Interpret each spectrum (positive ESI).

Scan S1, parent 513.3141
70.0654[59] = C4H8N+;86.0965[29] = C5H12N+
112.0861[7] = C5H10N3+;115.0861[7] = C5H11N2O+
127.0863[10] = C6H11N2O+;140.0813[8] = C6H10N3O+
155.0813[7] = C7H11N2O2+;157.1334[12] = C8H17N2O+
160.1099[6];175.1195[7] = C6H15N4O2+
212.1400[8] = C10H18N3O2+;215.1145[12] = C8H15N4O3+
251.8466[5];255.1454[24] = C11H19N4O3+
295.1382[6] = C11H17N7O3+•;312.1664[12] = C13H22N5O4+
513.3142[100] = precursor
Result: Ion C22H41N8O6+, likely [M+H]+ of C22H40N8O6; structure open. Retention time: 2.5 min.

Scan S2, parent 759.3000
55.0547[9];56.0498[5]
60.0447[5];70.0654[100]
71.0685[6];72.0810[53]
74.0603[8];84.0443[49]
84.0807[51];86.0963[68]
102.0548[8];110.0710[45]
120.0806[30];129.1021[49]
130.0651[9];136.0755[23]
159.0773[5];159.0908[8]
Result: Fragments with one fitting formula: 136.0755 C8H10NO+, 130.0651 C9H8N+, 129.1021 C6H13N2O+, 120.0806 C8H10N+, 110.0710 C5H8N3+, 102.0548 C4H8NO2+, 86.0963 C5H12N+, 84.0807 C5H10N+, 84.0443 C4H6NO+, 74.0603 C3H8NO+, 72.0810 C4H10N+, 70.0654 C4H8N+, 55.0547 C4H7+. Possible markers: 136.0755 (tyrosine immonium), 120.0806 (phenylalanine immonium), 110.0710 (histidine immonium). Retention time: 4.6 min.

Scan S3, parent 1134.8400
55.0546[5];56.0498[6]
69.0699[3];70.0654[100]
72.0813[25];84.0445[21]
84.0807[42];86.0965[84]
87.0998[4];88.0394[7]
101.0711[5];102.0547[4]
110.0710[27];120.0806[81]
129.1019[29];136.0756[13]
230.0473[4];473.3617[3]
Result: Fragments with one fitting formula: 136.0756 C8H10NO+, 129.1019 C6H13N2O+, 120.0806 C8H10N+, 110.0710 C5H8N3+, 88.0394 C3H6NO2+, 86.0965 C5H12N+, 84.0807 C5H10N+, 84.0445 C4H6NO+, 72.0813 C4H10N+, 70.0654 C4H8N+, 56.0498 C3H6N+. Possible markers: 120.0806 (phenylalanine immonium), 110.0710 (histidine immonium), 86.0965 (leucine or isoleucine immonium). Retention time: 4.7 min.

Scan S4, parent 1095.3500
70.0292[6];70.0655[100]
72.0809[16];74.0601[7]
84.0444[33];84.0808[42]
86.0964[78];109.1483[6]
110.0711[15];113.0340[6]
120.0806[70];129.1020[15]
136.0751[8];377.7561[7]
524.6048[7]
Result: Fragments with one fitting formula: 129.1020 C6H13N2O+, 120.0806 C8H10N+, 113.0340 C4H5N2O2+, 110.0711 C5H8N3+, 86.0964 C5H12N+, 84.0808 C5H10N+, 84.0444 C4H6NO+, 74.0601 C3H8NO+, 72.0809 C4H10N+, 70.0655 C4H8N+, 70.0292 C3H4NO+. Possible markers: 120.0806 (phenylalanine immonium), 86.0964 (leucine or isoleucine immonium), 84.0808 (lysine or pipecolate immonium). Retention time: 4.6 min.

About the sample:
Species: Mus musculus
Mass spectrometer: Q Exactive
Preparation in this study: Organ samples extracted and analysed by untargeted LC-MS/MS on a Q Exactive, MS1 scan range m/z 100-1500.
Run details: sex: female; material: heart
Data set: ABX 3D Mouse Plates 22-28
